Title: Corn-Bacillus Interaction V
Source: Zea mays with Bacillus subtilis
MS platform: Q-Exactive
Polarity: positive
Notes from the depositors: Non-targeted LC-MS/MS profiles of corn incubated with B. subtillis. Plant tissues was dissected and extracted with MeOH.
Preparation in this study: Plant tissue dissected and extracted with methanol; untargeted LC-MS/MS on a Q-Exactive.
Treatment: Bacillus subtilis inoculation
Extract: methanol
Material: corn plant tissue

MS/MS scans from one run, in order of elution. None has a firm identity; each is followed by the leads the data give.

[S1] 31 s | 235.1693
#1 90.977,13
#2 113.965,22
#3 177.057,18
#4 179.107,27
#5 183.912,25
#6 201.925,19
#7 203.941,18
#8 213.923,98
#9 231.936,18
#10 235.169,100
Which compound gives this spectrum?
Ion formula probably C15H23O2+. A better scan would help confirm this. Some main peaks are unassigned, so the spectrum may be mixed.

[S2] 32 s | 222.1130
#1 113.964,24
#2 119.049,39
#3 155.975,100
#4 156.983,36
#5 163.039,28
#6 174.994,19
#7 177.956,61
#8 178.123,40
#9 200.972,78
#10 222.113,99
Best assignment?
The ion is C12H16NO3+. Some main peaks are unassigned, so the spectrum may be mixed.

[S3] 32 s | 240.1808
#1 84.960,4
#2 89.060,63 (C4H9O2+)
#3 107.071,4 (C4H11O3+ (piece *OCCOCCO))
#4 133.086,30
#5 151.098,4
#6 177.113,3
#7 194.947,10
#8 195.123,100 (C8H19O5+ (loss of C2H7N))
#9 196.129,12
#10 217.962,11
Which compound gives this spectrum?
[M+NH4]+ of C10H22O5, probably 3,6,9,12-Tetraoxatetradecan-1-ol, CCOCCOCCOCCOCCO. Class: Organooxygen compounds.
Ranked candidates for C10H22O5 [M+NH4]+: 3,6,9,12-Tetraoxatetradecan-1-ol, CCOCCOCCOCCOCCO 0.71; none of these 0.29

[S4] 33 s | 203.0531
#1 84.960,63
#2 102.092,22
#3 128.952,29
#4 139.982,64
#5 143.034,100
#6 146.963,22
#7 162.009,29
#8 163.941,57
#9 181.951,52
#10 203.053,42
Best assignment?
Ion formula probably C6H12NaO6+. A better scan would help confirm this. Some main peaks are unassigned, so the spectrum may be mixed.

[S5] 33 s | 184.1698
#1 84.081,3
#2 84.960,10
#3 102.091,100 (C5H12NO+ (loss of C6H10))
#4 103.095,6
#5 117.980,2
#6 143.997,2
#7 184.170,17 (C11H22NO+ precursor)
What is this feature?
Likely formula C11H21NO ([M+H]+, ion C11H22NO+). A better scan would help confirm this.

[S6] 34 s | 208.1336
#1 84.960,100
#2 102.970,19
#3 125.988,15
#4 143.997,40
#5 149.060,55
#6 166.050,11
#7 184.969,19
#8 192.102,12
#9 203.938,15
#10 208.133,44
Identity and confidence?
Ion formula probably C12H18NO2+. Some main peaks are unassigned, so the spectrum may be mixed.

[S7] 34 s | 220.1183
#1 90.055,100 (C3H8NO2+)
#2 90.977,51
#3 116.034,17 (C4H6NO3+ (piece *C(=O)NCCC(=O)O))
#4 119.049,23 (C8H7O+)
#5 124.076,14 (C7H10NO+ (loss of C2H8O4))
#6 163.039,12
#7 178.125,24
#8 184.097,30 (C9H14NO3+ (loss of 2 H2O))
#9 202.107,36 (C9H16NO4+ (loss of H2O))
#10 220.121,34
Identity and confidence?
[M+H]+ of C9H17NO5, probably pantothenic acid, CC(C)(CO)C(O)C(=O)NCCC(=O)O.
Ranked candidates for C9H17NO5 [M+H]+: pantothenic acid, CC(C)(CO)C(O)C(=O)NCCC(=O)O 0.83; none of these 0.17

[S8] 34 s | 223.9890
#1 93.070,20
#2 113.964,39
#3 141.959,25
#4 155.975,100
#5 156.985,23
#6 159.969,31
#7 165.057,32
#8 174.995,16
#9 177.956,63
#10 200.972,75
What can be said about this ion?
Likely inorganic or metal-containing ion.

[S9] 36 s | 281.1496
#1 84.961,4
#2 107.050,1 (C7H7O+)
#3 134.060,9 (C8H8NO+)
#4 176.072,3
#5 234.965,1
#6 235.144,23 (C13H19N2O2+ (loss of CH2O2))
#7 236.151,4 (C13H20N2O2+•)
#8 236.881,1
#9 240.911,1
#10 281.149,100 (C14H21N2O4+ precursor)
Identity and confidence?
Ion formula probably C14H21N2O4+. Class: Carboxylic acids and derivatives.
Ranked candidates for C14H20N2O4 [M+H]+: CCC(C)C(N=Cc1c(CO)cnc(C)c1O)C(=O)O 0.17; Val-Tyr, CC(C)C(N)C(=O)NC(Cc1ccc(O)cc1)C(=O)O 0.03; none of these 0.80

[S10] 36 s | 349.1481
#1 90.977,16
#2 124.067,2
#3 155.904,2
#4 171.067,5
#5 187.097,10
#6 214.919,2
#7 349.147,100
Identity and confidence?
Ion formula probably C13H26NaO9+. A better scan would help confirm this.

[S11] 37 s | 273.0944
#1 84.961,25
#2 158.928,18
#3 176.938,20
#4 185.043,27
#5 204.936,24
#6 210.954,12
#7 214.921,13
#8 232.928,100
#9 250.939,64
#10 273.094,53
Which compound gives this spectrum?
Likely inorganic or metal-containing ion.

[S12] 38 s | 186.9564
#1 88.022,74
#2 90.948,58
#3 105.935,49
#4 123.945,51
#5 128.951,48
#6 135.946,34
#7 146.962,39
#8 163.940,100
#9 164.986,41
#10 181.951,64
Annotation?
Likely inorganic or metal-containing ion.

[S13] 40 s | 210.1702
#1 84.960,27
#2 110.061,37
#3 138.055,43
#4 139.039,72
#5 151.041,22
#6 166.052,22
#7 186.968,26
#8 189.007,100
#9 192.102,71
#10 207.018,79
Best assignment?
Unassigned.

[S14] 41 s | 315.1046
#1 153.053,100 (C6H10NaO3+)
#2 154.057,4
#3 158.083,6
#4 172.953,4
#5 185.045,9 (C8H9O5+)
#6 222.948,5
#7 232.930,7
#8 248.905,5
#9 250.942,18
#10 315.105,33 (C12H20NaO8+ precursor)
Best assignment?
Ion formula probably C12H20NaO8+. A better scan would help confirm this.

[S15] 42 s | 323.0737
#1 78.959,4
#2 98.968,5 (CNaO4+)
#3 102.092,8
#4 161.023,9 (C9H5O3+)
#5 185.042,82 (C6H10NaO5+)
#6 206.154,7
#7 207.971,6
#8 232.930,8
#9 284.286,7
#10 323.073,100 (C13H16NaO8+ precursor)
Identity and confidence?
Likely formula C13H16O8 ([M+Na]+, ion C13H16NaO8+). A better scan would help confirm this.

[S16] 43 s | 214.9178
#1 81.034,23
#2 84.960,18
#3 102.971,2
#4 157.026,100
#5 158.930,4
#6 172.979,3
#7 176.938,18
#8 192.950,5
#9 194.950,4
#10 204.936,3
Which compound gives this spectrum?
Likely inorganic or metal-containing ion.

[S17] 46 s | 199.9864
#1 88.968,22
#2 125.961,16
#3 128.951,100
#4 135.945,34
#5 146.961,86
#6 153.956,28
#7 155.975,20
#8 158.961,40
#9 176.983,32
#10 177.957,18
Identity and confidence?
Likely inorganic or metal-containing ion.

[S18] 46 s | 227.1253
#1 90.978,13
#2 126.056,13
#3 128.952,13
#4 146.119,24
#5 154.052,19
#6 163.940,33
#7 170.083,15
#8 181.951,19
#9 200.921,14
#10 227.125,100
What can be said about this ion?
Ion formula probably C10H20NaO4+. A better scan would help confirm this. Some main peaks are unassigned, so the spectrum may be mixed.

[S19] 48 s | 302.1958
#1 81.070,6 (C6H9+)
#2 84.081,4
#3 102.091,100 (C5H12NO+)
#4 103.095,7
#5 123.117,28 (C9H15+)
#6 124.120,3
#7 128.107,4
#8 302.195,67 (C15H28NO5+ precursor)
Which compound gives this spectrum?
[M+H]+ of C15H27NO5; best candidate, uncertain: CC1(C)CC(OC(=O)CCC(=O)O)CC(C)(C)N1CCO.
Ranked candidates for C15H27NO5 [M+H]+: CC1(C)CC(OC(=O)CCC(=O)O)CC(C)(C)N1CCO 0.66; CC1(C)CC(O)CC(C)(C)N1CCOC(=O)CCC(=O)O 0.05; CCON1C(C)(C)CC(OC(=O)CCC(=O)O)CC1(C)C 0.04; CC(O)N1C(C)(C)CC(OC(=O)CCC(=O)O)CC1(C)C 0.03; none of these 0.22

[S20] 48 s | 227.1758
#1 96.081,21 (C6H10N+)
#2 113.107,4 (C6H13N2+)
#3 114.091,16 (C6H12NO+)
#4 146.118,5 (C7H16NO2+ (loss of C5H7N))
#5 163.942,6
#6 170.081,3
#7 181.954,4
#8 209.165,23 (C12H21N2O+ (loss of H2O))
#9 210.171,5
#10 227.176,100 (C12H23N2O2+ precursor)
Which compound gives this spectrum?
Ion formula probably C12H23N2O2+.

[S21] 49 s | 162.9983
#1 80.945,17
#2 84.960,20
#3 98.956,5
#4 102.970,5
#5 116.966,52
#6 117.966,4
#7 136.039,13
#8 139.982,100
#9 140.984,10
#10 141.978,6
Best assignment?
Likely inorganic or metal-containing ion.

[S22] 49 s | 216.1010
#1 81.034,23 (C5H5O+)
#2 84.960,7
#3 155.072,4
#4 157.026,100 (C8H6NaO2+ (loss of C3H9N))
#5 158.032,9
#6 192.950,4
#7 193.950,11
#8 194.943,71
#9 212.956,4
#10 216.100,16 (C11H15NNaO2+ precursor)
Best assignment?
Ion formula probably C11H15NNaO2+. Another ion of the same compound would help confirm this.

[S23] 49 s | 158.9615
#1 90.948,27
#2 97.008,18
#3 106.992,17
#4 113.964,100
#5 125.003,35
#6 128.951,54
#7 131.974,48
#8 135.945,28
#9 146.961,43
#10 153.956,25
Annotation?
Likely inorganic or metal-containing ion.

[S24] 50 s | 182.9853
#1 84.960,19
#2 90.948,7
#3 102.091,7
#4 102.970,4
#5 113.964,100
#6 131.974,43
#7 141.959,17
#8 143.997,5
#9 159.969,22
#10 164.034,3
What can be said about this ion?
Likely inorganic or metal-containing ion.

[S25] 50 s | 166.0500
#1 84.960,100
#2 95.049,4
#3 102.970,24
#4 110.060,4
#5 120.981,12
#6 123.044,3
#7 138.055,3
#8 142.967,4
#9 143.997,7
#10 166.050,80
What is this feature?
Probably not a sample metabolite as such: calcium adduct ion, CaC2H12N3O3+.

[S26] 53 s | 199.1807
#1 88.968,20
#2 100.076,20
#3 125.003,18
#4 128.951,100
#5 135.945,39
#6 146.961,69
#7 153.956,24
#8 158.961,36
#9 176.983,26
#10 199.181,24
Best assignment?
Ion formula probably C11H23N2O+. This spectrum alone may not be enough to confirm it. Some main peaks are unassigned, so the spectrum may be mixed.

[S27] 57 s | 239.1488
#1 84.960,18
#2 89.060,100 (C4H9O2+)
#3 90.064,6
#4 133.086,50 (C6H13O3+)
#5 177.114,7
#6 188.062,11
#7 194.947,9
#8 216.055,31
#9 217.963,9
#10 239.152,10
Which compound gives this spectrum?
[M+H]+ of C10H22O6; best candidate, uncertain: pentaethylene glycol, OCCOCCOCCOCCOCCO. Class: Organooxygen compounds. A better scan would help confirm this.
Ranked candidates for C10H22O6 [M+H]+: pentaethylene glycol, OCCOCCOCCOCCOCCO 0.60; none of these 0.40

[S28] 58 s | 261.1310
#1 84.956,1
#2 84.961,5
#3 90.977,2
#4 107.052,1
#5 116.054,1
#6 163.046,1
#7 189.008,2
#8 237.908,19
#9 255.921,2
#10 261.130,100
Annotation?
Likely inorganic or metal-containing ion.

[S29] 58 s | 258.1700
#1 81.070,6 (C6H9+)
#2 84.082,4
#3 84.961,3
#4 123.117,27 (C9H15+)
#5 124.122,4
#6 140.068,8
#7 140.143,5
#8 216.058,4
#9 217.962,2
#10 258.170,100 (C13H24NO4+ precursor)
Which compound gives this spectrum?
Likely formula C13H20O4 ([M+NH4]+, ion C13H24NO4+). A better scan would help confirm this.

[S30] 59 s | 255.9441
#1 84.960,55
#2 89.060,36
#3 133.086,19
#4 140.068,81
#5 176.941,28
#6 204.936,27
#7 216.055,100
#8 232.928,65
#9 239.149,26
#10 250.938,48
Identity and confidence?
Likely inorganic or metal-containing ion. A better scan would help confirm this.

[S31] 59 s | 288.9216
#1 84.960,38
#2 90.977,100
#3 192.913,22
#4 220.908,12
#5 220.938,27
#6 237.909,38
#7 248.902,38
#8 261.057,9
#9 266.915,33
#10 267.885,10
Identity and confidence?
Likely inorganic or metal-containing ion.

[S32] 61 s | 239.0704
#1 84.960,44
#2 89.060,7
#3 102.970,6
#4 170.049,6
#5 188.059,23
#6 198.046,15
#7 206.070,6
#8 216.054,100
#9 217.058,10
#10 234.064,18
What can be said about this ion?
Probably not a sample metabolite as such: calcium adduct ion, CaC9H15N2O3+.

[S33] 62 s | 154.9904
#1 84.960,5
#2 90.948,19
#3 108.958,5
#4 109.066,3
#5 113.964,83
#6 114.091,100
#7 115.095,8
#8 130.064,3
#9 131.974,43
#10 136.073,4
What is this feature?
Probably not a sample metabolite as such: iron adduct ion, FeC4H7N2O+.

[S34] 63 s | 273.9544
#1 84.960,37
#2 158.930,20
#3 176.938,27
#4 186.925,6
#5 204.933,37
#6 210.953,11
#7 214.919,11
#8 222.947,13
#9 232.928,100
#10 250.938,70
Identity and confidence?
Likely inorganic or metal-containing ion.
